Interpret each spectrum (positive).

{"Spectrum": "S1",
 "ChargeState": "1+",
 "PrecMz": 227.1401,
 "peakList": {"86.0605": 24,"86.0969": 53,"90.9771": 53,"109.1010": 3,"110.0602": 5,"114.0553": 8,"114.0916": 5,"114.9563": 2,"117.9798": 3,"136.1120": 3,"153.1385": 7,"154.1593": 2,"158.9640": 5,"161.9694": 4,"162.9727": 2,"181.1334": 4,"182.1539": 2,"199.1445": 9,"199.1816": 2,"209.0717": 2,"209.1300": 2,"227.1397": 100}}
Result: Composition C11H19N2O3+; not identified further. Class: Carboxylic acids and derivatives. Estimated probability 0.98. Observed at 298 s.
Peak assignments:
227.1397 = C11H19N2O3+ precursor
199.1445 = C10H19N2O2+
181.1334 = C10H17N2O+
153.1385 = C9H17N2+
136.1120 = C9H14N+
114.0916 = C6H12NO+
114.0553 = C5H8NO2+
110.0602 = C6H8NO+
109.1010 = C8H13+
86.0969 = C5H12N+
86.0605 = C4H8NO+

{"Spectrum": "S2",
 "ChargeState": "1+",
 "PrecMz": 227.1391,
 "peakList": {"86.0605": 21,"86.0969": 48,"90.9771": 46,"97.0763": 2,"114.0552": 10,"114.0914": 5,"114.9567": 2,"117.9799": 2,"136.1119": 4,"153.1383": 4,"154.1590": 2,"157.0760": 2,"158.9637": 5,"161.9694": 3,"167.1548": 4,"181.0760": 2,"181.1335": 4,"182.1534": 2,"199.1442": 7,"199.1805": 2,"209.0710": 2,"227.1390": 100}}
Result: [M+H]+ of C11H18N2O3; a weak lead is cyclo(L-Leu-L-4-Hyp), CC(C)CC1NC(=O)C2CC(O)CN2C1=O or something close to it. Class: Carboxylic acids and derivatives. Estimated probability 0.54. Observed at 291 s.
Peak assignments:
227.1390 = C11H19N2O3+ precursor
199.1442 = C10H19N2O2+
181.1335 = C10H17N2O+
153.1383 = C9H17N2+
136.1119 = C9H14N+
114.0914 = C6H12NO+
114.0552 = C5H8NO2+
86.0969 = C5H12N+
86.0605 = C4H8NO+
Candidates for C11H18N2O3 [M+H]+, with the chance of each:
9% cyclo(L-Leu-L-4-Hyp), CC(C)CC1NC(=O)C2CC(O)CN2C1=O
3% CCC(C)C1NC(=O)C2CC(O)CN2C1=O
88% none of these

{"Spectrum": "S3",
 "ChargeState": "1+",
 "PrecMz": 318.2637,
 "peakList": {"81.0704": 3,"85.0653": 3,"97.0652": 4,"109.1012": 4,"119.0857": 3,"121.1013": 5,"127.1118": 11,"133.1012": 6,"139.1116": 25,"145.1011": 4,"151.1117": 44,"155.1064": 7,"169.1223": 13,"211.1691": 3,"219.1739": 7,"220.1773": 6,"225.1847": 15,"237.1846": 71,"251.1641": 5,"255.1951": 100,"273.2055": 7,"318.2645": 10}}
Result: Ion C17H36NO4+, likely [M+NH4]+ of C17H32O4; structure open. Estimated probability 0.84. Observed at 282 s.
Peak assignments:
318.2645 = C17H36NO4+ precursor
273.2055 = C15H29O4+
255.1951 = C15H27O3+
237.1846 = C15H25O2+
225.1847 = C14H25O2+
219.1739 = C15H23O+
169.1223 = C10H17O2+
155.1064 = C9H15O2+
151.1117 = C10H15O+
145.1011 = C11H13+
139.1116 = C9H15O+
133.1012 = C10H13+
127.1118 = C8H15O+
121.1013 = C9H13+
109.1012 = C8H13+

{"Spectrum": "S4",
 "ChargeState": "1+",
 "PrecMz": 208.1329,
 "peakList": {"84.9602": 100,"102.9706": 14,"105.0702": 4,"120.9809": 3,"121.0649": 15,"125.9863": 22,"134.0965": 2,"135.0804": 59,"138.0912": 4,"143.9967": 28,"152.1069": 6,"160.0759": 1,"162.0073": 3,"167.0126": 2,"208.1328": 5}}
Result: Composition C12H18NO2+; not identified further. May be an in-source fragment. Much of the strong signal is not assigned to this ion. Observed at 293 s.

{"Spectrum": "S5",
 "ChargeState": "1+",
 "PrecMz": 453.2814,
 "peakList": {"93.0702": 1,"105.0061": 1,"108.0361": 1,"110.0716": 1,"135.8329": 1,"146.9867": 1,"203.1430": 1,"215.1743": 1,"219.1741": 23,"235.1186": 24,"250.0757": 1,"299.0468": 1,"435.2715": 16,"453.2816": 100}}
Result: Mass differences fit H2O to 435.2715. No formula scored well. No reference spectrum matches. Observed at 279 s.

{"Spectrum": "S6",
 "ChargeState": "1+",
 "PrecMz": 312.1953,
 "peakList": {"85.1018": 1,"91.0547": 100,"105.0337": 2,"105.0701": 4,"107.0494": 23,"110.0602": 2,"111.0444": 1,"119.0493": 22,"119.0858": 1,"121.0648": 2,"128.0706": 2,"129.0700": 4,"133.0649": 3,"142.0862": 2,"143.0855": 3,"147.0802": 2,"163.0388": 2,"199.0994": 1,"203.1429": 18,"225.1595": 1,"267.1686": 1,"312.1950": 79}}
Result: Ion formula probably C20H26NO2+. Estimated probability 0.50. Observed at 312 s.
Peak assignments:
312.1950 = C20H26NO2+ precursor
203.1429 = C14H19O+
129.0700 = C10H9+
119.0493 = C8H7O+
107.0494 = C7H7O+
105.0701 = C8H9+
91.0547 = C7H7+

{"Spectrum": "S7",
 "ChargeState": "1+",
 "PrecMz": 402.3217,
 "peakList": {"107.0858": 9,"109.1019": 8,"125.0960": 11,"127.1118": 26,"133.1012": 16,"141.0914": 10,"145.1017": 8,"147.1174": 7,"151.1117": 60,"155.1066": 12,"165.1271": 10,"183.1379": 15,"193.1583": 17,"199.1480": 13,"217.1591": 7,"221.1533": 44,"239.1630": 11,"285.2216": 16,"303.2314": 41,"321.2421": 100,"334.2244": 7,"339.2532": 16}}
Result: Ion formula probably C22H44NO5+. This scan alone may not settle the call. Estimated probability 0.84. Observed at 311 s.
Peak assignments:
339.2532 = C20H35O4+
321.2421 = C20H33O3+
303.2314 = C20H31O2+
285.2216 = C20H29O+
221.1533 = C14H21O2+
217.1591 = C15H21O+
199.1480 = C15H19+
193.1583 = C13H21O+
183.1379 = C11H19O2+
165.1271 = C11H17O+
155.1066 = C9H15O2+
151.1117 = C10H15O+
147.1174 = C11H15+
145.1017 = C11H13+
141.0914 = C8H13O2+
133.1012 = C10H13+
127.1118 = C8H15O+
125.0960 = C8H13O+
109.1019 = C8H13+
107.0858 = C8H11+

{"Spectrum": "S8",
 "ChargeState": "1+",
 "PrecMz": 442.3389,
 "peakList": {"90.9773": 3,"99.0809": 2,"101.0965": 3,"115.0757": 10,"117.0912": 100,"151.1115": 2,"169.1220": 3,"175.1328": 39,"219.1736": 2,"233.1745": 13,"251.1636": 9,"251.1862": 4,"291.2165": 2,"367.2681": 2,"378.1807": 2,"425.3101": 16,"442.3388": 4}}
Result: [M+NH4]+ of C21H44O8, probably PPG (7), CC(O)COC(C)COC(C)COC(C)COC(C)COC(C)COC(C)CO. Estimated probability 0.76. Observed at 300 s.
Peak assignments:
442.3388 = C21H48NO8+ precursor
425.3101 = C21H45O8+
251.1862 = C12H27O5+
233.1745 = C12H25O4+
175.1328 = C9H19O3+
117.0912 = C6H13O2+
115.0757 = C6H11O2+
Candidates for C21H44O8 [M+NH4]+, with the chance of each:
76% PPG (7), CC(O)COC(C)COC(C)COC(C)COC(C)COC(C)COC(C)CO
4% CC(O)COCC(C)OCC(C)OCC(C)OCC(C)OCC(C)OCC(C)O
20% none of these

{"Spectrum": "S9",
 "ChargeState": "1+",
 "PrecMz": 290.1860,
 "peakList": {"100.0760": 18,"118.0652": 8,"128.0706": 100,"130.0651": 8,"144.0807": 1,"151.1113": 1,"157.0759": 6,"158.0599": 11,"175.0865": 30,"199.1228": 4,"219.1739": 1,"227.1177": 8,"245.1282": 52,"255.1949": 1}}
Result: Ion formula probably C16H24N3O2+. Estimated probability 0.76. Observed at 289 s.
Peak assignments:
245.1282 = C14H17N2O2+
227.1177 = C14H15N2O+
175.0865 = C10H11N2O+
158.0599 = C10H8NO+
157.0759 = C10H9N2+
130.0651 = C9H8N+
128.0706 = C6H10NO2+
118.0652 = C8H8N+
100.0760 = C5H10NO+

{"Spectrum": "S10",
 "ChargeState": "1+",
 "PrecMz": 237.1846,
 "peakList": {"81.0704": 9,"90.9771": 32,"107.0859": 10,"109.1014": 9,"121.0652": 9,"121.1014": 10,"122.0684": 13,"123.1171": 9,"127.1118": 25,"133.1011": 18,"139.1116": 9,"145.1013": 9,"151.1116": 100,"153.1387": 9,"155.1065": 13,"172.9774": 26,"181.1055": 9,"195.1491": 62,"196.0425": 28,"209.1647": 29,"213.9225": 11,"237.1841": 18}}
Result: Composition C15H25O2+; not identified further. Much of the strong signal is not assigned to this ion. Observed at 275 s.

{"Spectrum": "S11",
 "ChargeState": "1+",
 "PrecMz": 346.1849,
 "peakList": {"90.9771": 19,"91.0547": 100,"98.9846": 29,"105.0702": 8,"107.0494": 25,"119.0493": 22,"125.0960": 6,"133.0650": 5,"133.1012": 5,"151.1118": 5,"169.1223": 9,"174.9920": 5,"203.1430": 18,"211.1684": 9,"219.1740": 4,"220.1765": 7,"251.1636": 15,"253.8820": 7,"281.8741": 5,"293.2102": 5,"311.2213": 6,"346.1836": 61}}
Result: Low-mass fragments fit 169.1223 C10H17O2+, 125.0960 C8H13O+, 107.0494 C7H7O+, 105.0702 C8H9+, 91.0547 C7H7+. Commonly read as 91.0547 (benzyl or tropylium), though other structures fit. Formula candidates: C16H28NO7+ (score 0.13, explains 66%). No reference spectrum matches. Observed at 291 s.

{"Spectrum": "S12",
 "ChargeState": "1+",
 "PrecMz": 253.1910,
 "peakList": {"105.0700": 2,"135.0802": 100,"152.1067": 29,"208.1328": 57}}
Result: Ion C14H25N2O2+, likely [M+NH4]+ of C14H21NO2; structure open. Estimated probability 0.80. Observed at 279 s.
Peak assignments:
208.1328 = C12H18NO2+
152.1067 = C9H14NO+
135.0802 = C9H11O+

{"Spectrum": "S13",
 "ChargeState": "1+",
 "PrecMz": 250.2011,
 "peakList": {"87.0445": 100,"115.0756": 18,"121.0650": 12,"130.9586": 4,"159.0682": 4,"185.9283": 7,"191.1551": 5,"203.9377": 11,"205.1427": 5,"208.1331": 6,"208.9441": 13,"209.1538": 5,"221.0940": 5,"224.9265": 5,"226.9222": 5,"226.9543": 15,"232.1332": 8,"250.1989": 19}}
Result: Ion C12H28NO4+, likely [M+NH4]+ of C12H24O4; structure open. Estimated probability 0.75. Observed at 315 s.
Peak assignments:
250.1989 = C12H28NO4+ precursor
205.1427 = C10H21O4+
121.0650 = C8H9O+
115.0756 = C6H11O2+
87.0445 = C4H7O2+
Candidates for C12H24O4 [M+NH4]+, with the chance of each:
15% 2-(2-hexoxyethoxy)ethyl acetate, CCCCCCOCCOCCOC(C)=O (in silico)
85% none of these

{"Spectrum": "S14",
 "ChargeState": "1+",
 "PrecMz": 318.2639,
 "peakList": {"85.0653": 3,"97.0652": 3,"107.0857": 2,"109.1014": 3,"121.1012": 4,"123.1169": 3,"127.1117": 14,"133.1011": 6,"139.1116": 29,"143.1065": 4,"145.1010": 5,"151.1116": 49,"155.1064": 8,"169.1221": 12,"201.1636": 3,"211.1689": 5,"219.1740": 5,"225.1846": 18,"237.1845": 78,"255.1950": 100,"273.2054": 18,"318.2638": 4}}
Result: Ion C17H36NO4+, likely [M+NH4]+ of C17H32O4; structure open. Estimated probability 0.85. Observed at 276 s.
Peak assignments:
318.2638 = C17H36NO4+ precursor
273.2054 = C15H29O4+
255.1950 = C15H27O3+
237.1845 = C15H25O2+
225.1846 = C14H25O2+
219.1740 = C15H23O+
169.1221 = C10H17O2+
155.1064 = C9H15O2+
151.1116 = C10H15O+
145.1010 = C11H13+
139.1116 = C9H15O+
133.1011 = C10H13+
127.1117 = C8H15O+

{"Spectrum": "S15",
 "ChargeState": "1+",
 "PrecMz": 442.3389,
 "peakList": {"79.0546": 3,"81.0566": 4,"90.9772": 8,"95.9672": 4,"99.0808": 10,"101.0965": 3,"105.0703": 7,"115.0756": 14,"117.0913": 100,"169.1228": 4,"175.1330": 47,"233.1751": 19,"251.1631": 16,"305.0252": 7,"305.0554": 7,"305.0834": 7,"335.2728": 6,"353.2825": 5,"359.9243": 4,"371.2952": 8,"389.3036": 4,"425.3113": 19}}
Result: Mass differences fit NH3 to 425.3113. Low-mass fragments fit 117.0913 C6H13O2+, 115.0756 C6H11O2+, 105.0703 C8H9+, 99.0808 C6H11O+. No formula scored well. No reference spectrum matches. Observed at 311 s.

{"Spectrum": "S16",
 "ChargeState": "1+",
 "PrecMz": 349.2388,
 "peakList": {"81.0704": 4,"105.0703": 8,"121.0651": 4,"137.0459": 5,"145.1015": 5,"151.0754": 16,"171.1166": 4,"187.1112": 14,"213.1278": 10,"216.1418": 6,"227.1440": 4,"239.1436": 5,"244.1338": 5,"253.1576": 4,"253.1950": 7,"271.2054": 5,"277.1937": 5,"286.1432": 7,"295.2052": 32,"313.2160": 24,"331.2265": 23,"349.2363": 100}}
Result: Ion C21H33O4+, likely [M+H]+ of C21H32O4; structure open. Estimated probability 0.81. Observed at 312 s.
Peak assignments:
349.2363 = C21H33O4+ precursor
331.2265 = C21H31O3+
313.2160 = C21H29O2+
295.2052 = C21H27O+
271.2054 = C19H27O+
253.1950 = C19H25+
187.1112 = C13H15O+
171.1166 = C13H15+
151.0754 = C9H11O2+
145.1015 = C11H13+
121.0651 = C8H9O+
105.0703 = C8H9+
81.0704 = C6H9+
Candidates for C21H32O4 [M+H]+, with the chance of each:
17% CC(=O)C1(O)CCC2C3CCC4CC(O)CCC4(C)C3C(=O)CC21C
8% 3b,15b,17a-Trihydroxy-pregnenone, CC(=O)C1(O)CC(O)C2C3CC=C4CC(O)CCC4(C)C3CCC21C
7% CC(=O)C1CCC2C3C(=O)CC4CC(O)CCC4(C)C3C(O)CC12C
6% CC(=O)C1C(O)CC2C3CCC4CC(O)CCC4(C)C3CC(=O)C21C
62% none of these

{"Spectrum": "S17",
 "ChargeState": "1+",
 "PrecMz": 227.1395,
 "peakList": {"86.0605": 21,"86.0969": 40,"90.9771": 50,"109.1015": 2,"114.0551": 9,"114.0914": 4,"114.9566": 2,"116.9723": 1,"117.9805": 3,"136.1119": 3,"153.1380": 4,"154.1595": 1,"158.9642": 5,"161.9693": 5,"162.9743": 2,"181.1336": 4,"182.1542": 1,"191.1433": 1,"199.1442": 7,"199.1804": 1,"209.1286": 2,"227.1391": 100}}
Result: Ion C11H19N2O3+, likely [M+H]+ of C11H18N2O3; structure open. Class: Carboxylic acids and derivatives. Estimated probability 0.91. Observed at 309 s.
Peak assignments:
227.1391 = C11H19N2O3+ precursor
199.1442 = C10H19N2O2+
181.1336 = C10H17N2O+
153.1380 = C9H17N2+
136.1119 = C9H14N+
114.0914 = C6H12NO+
114.0551 = C5H8NO2+
86.0969 = C5H12N+
86.0605 = C4H8NO+
Candidates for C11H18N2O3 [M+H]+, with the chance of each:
9% cyclo(L-Leu-L-4-Hyp), CC(C)CC1NC(=O)C2CC(O)CN2C1=O
8% CCC(C)C1NC(=O)C2CC(O)CN2C1=O
7% CC(C)CC1NC(=O)C2C(O)CCN2C1=O
3% CC(C)CC1N=C(O)C2CCC(O)N2C1=O
73% none of these

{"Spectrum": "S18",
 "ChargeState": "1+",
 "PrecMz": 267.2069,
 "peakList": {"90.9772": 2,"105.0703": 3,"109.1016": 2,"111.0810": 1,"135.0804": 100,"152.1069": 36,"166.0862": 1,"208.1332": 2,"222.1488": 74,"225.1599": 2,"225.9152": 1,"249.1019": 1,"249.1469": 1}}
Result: Mass differences fit C2H7N to 222.1488. Formula candidates: C15H27N2O2+ (score 0.86, explains 88%). Top candidate: [M+H]+ of C15H26N2O2. Under C15H27N2O2+: fragment formulas: 222.1488 C13H20NO2+, 152.1069 C9H14NO+, 135.0804 C9H11O+. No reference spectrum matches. Observed at 312 s.

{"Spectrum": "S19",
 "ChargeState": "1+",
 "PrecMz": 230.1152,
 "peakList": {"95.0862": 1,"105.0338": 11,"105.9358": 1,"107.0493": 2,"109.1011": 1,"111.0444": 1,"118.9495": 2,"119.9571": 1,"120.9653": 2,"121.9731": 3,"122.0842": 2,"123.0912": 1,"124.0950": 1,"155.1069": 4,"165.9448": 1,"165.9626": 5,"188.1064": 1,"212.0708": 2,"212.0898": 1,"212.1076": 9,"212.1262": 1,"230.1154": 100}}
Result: Composition C12H17NNaO2+; not identified further. Another ion of the same compound would help confirm this. Observed at 279 s.

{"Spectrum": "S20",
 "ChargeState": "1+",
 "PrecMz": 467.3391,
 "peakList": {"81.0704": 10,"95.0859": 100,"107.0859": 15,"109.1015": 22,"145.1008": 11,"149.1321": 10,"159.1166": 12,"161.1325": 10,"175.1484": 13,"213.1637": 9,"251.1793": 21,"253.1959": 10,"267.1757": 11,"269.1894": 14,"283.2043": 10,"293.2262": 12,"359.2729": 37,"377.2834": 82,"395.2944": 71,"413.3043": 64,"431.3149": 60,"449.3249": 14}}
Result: Ion C27H47O6+, likely [M+H]+ of C27H46O6; structure open. Class: Steroids and steroid derivatives. Estimated probability 0.80. Observed at 289 s.
Peak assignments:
449.3249 = C27H45O5+
431.3149 = C27H43O4+
413.3043 = C27H41O3+
395.2944 = C27H39O2+
377.2834 = C27H37O+
253.1959 = C19H25+
251.1793 = C19H23+
213.1637 = C16H21+
175.1484 = C13H19+
161.1325 = C12H17+
159.1166 = C12H15+
149.1321 = C11H17+
145.1008 = C11H13+
109.1015 = C8H13+
107.0859 = C8H11+
95.0859 = C7H11+
81.0704 = C6H9+

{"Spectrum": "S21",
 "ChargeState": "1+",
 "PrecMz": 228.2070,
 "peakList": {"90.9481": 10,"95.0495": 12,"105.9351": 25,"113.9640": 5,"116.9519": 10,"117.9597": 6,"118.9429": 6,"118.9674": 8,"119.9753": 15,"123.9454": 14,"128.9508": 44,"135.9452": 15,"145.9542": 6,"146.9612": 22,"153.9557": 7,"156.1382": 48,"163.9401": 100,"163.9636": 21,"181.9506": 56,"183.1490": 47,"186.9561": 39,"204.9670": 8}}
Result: Likely inorganic or metal-containing ion. Estimated probability 0.80. Observed at 277 s.

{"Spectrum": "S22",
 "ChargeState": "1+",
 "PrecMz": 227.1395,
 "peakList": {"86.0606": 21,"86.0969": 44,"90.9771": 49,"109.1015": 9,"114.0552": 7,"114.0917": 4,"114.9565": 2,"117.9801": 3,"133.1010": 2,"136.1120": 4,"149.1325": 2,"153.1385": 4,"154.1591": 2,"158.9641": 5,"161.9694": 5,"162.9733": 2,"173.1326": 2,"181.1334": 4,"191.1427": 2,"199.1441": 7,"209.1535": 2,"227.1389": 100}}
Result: Composition C11H19N2O3+; not identified further. Class: Carboxylic acids and derivatives. Estimated probability 1.00. Observed at 303 s.
Peak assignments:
227.1389 = C11H19N2O3+ precursor
199.1441 = C10H19N2O2+
181.1334 = C10H17N2O+
153.1385 = C9H17N2+
136.1120 = C9H14N+
133.1010 = C10H13+
114.0917 = C6H12NO+
114.0552 = C5H8NO2+
109.1015 = C8H13+
86.0969 = C5H12N+
86.0606 = C4H8NO+

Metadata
Listed for the study as a whole: Streptomyces, Micromonospora, Actinomadura, Verrucosispora
Acquired on: Q Exactive
Time: 7 days
Method: Q Exactive, C18, positive mode
Extract: ethyl acetate
Medium: medium A1
Strain: PTE-021
Material: bacterial culture crude extract
Project: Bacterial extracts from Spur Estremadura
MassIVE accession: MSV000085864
